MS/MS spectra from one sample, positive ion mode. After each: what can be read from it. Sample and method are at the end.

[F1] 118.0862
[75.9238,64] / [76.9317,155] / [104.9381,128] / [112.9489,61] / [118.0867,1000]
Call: Tentative composition C5H12NO2+. Retention time: 474 s.

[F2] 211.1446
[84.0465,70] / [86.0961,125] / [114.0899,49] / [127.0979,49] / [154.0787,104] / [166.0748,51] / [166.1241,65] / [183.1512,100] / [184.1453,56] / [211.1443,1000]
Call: Likely formula C11H18N2O2 ([M+H]+, ion C11H19N2O2+). Retention time: 476 s.

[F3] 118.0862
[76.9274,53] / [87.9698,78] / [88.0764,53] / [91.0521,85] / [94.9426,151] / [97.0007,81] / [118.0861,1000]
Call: Tentative composition C5H12NO2+. A better scan would help confirm this. Retention time: 481 s.

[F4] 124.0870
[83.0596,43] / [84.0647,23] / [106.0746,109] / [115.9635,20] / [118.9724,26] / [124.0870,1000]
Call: Tentative composition C6H10N3+. Retention time: 482 s.

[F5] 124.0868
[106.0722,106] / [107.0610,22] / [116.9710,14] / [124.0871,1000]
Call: Likely formula C6H9N3 ([M+H]+, ion C6H10N3+). Retention time: 483 s.

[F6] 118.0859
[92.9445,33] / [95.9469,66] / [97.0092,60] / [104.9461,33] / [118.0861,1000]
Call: Tentative composition C5H12NO2+. Retention time: 486 s.

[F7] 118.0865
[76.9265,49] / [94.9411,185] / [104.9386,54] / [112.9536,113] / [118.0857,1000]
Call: Tentative composition C5H12NO2+. A better scan would help confirm this. Retention time: 488 s.

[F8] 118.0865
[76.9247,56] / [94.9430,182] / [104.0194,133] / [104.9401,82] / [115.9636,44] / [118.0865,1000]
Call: Tentative composition C5H12NO2+. Retention time: 493 s.

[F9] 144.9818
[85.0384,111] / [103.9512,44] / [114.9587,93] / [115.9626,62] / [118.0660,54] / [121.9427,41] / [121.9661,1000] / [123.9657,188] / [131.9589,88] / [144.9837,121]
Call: Likely inorganic or metal-containing ion. (p = 0.80). Retention time: 495 s.

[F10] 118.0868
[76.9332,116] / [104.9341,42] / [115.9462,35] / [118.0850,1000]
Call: Tentative composition C5H12NO2+. Retention time: 496 s.

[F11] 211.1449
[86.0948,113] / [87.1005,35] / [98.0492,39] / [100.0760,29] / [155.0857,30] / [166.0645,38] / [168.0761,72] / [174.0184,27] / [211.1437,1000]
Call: The ion is C11H19N2O2+. A better scan would help confirm this. Retention time: 507 s.

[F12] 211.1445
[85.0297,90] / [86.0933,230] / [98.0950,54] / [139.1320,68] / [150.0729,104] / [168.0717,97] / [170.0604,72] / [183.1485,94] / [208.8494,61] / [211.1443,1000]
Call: Tentative composition C11H19N2O2+. A better scan would help confirm this. Retention time: 509 s.

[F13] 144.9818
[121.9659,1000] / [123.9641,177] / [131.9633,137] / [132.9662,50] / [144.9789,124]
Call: Likely inorganic or metal-containing ion. (p = 0.80). Retention time: 526 s.

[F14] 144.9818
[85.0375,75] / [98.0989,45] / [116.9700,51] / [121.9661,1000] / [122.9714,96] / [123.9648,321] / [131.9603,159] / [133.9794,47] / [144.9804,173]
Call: Likely inorganic or metal-containing ion. (p = 0.80). Retention time: 527 s.

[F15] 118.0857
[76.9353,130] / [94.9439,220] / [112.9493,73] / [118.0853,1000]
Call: The ion is C5H12NO2+. A better scan would help confirm this. Retention time: 530 s.

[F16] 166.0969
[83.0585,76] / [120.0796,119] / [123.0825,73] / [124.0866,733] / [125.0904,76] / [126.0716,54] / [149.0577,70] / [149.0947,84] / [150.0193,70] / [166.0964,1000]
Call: Likely formula C8H11N3O ([M+H]+, ion C8H12N3O+). A better scan would help confirm this. (p = 0.77). Retention time: 532 s.
Ranked candidates for C8H11N3O [M+H]+: N-(2,5-dimethylpyrimidin-4-yl)acetamide, CC(=O)Nc1nc(C)ncc1C (in silico): 0.07; CC(=O)Nc1cnc(C)nc1C (in silico): 0.03; CC(=O)Nc1nc(C)cnc1C (in silico): 0.03; not listed: 0.87
Assigned peaks: 166.0964 = C8H12N3O+ precursor; 124.0866 = C6H10N3+; 83.0585 = C4H7N2+

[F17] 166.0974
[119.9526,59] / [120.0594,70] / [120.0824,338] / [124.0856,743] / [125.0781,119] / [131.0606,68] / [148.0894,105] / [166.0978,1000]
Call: Likely formula C8H11N3O ([M+H]+, ion C8H12N3O+). A better scan would help confirm this. (p = 0.83). Retention time: 533 s.
Assigned peaks: 166.0978 = C8H12N3O+ precursor; 131.0606 = C8H7N2+; 124.0856 = C6H10N3+

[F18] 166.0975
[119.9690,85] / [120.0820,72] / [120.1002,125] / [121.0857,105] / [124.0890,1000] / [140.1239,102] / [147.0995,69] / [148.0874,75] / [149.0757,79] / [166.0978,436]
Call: The ion is C8H12N3O+. A better scan would help confirm this. Retention time: 534 s.

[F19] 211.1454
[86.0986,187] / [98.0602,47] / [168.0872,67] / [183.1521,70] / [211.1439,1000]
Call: Likely formula C11H18N2O2 ([M+H]+, ion C11H19N2O2+). Retention time: 539 s.

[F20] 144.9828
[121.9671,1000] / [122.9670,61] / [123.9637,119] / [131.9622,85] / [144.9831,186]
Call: Likely inorganic or metal-containing ion. (p = 0.80). Retention time: 558 s.

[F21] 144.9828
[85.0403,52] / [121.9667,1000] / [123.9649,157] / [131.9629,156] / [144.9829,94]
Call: Likely inorganic or metal-containing ion. A better scan would help confirm this. (p = 0.77). Retention time: 560 s.

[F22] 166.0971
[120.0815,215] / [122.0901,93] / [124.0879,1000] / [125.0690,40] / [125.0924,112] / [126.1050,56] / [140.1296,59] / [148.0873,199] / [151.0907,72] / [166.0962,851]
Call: Likely formula C8H11N3O ([M+H]+, ion C8H12N3O+). Retention time: 565 s.

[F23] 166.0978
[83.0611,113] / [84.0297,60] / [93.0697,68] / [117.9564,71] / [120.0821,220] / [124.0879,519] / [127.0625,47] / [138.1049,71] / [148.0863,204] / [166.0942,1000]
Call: Mass differences fit H2O to 148.0863, C2H2O to 124.0879. Ranked ion formulas (unconfirmed): C8H12N3O+ (score 0.84, explains 69%). Top candidate: [M+H]+ of C8H11N3O. Assuming C8H12N3O+: peaks explained: 148.0863 C8H10N3+, 93.0697 C7H9+, 83.0611 C4H7N2+. Retention time: 567 s.

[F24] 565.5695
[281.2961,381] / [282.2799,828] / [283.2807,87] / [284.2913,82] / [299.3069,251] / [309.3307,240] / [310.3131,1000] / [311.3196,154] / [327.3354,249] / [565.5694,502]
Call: The ion is C36H73N2O2+. (p = 1.00). Retention time: 571 s.
Assigned peaks: 565.5694 = C36H73N2O2+ precursor; 327.3354 = C20H43N2O+; 299.3069 = C18H39N2O+; 284.2913 = C18H38NO+; 282.2799 = C18H36NO+; 281.2961 = C18H37N2+

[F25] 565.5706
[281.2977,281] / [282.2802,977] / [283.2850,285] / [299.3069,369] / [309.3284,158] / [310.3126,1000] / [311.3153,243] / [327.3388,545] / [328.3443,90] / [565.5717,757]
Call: Likely N-[2-(hexadecanoylamino)ethyl]octadecanamide, CCCCCCCCCCCCCCCCCC(=O)NCCNC(=O)CCCCCCCCCCCCCCC or a close isomer (C36H72N2O2, [M+H]+). (p = 0.72). Retention time: 573 s.
Ranked candidates for C36H72N2O2 [M+H]+: N-[2-(hexadecanoylamino)ethyl]octadecanamide, CCCCCCCCCCCCCCCCCC(=O)NCCNC(=O)CCCCCCCCCCCCCCC: 0.72; not listed: 0.28
Assigned peaks: 565.5717 = C36H73N2O2+ precursor; 327.3388 = C20H43N2O+; 310.3126 = C20H40NO+; 309.3284 = C20H41N2+; 299.3069 = C18H39N2O+; 282.2802 = C18H36NO+

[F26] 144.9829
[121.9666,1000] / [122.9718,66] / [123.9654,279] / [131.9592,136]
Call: Tentative composition C5H2N2NaS+. A better scan would help confirm this. Some main peaks are unassigned, so the spectrum may be mixed. Retention time: 591 s.

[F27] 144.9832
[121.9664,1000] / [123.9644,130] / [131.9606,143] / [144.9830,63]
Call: Tentative composition C5H2N2NaS+. A better scan would help confirm this. Some main peaks are unassigned, so the spectrum may be mixed. Retention time: 592 s.

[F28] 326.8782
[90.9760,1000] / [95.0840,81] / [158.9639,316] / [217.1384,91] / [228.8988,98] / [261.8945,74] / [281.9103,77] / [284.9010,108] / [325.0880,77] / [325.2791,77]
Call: Reads as salt cluster ion (C2H6O6Cl2Na4K+). (p = 0.95). Retention time: 595 s.

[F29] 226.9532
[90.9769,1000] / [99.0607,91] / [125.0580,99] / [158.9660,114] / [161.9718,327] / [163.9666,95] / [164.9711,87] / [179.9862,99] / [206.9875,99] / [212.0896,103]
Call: Reads as salt cluster ion (C3H3O6Na4+). A better scan would help confirm this. (p = 0.95). Retention time: 595 s.

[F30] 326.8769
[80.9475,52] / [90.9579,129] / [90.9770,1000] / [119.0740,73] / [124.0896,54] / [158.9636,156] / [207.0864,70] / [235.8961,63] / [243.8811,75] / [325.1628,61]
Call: Reads as salt cluster ion (C2H6O6Cl2Na4K+). (p = 0.97). Retention time: 598 s.

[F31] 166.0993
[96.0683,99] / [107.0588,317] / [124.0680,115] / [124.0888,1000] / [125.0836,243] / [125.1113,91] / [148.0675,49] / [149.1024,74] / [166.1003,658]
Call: Mass differences fit C2H2O to 124.0888. Ranked ion formulas (unconfirmed): C8H12N3O+ (score 0.11, explains 68%). Retention time: 599 s.

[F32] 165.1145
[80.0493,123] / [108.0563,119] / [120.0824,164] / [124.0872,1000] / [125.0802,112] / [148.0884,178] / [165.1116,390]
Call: Tentative composition C8H13N4+. A better scan would help confirm this. (p = 0.82). Retention time: 601 s.
Assigned peaks: 165.1116 = C8H13N4+ precursor; 124.0872 = C6H10N3+; 108.0563 = C5H6N3+; 80.0493 = C5H6N+

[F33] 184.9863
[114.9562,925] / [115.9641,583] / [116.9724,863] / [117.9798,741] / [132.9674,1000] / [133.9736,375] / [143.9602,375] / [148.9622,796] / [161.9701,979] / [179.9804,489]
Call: Likely inorganic or metal-containing ion. (p = 0.80). Retention time: 602 s.

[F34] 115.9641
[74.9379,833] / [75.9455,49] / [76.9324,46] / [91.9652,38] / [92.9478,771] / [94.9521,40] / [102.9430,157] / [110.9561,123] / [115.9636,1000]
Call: Likely inorganic or metal-containing ion. (p = 0.80). Retention time: 602 s.

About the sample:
Source given for the study: Escherichia coli
Instrument: maXis 4G
Study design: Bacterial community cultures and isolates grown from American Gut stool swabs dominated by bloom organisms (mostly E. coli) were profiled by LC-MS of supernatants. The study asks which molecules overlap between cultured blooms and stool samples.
Material: culture supernatant
Extract: solid-phase extraction, methanol eluate
Medium: tryptic soy broth
Title: AMG Bloom Attack
Accession: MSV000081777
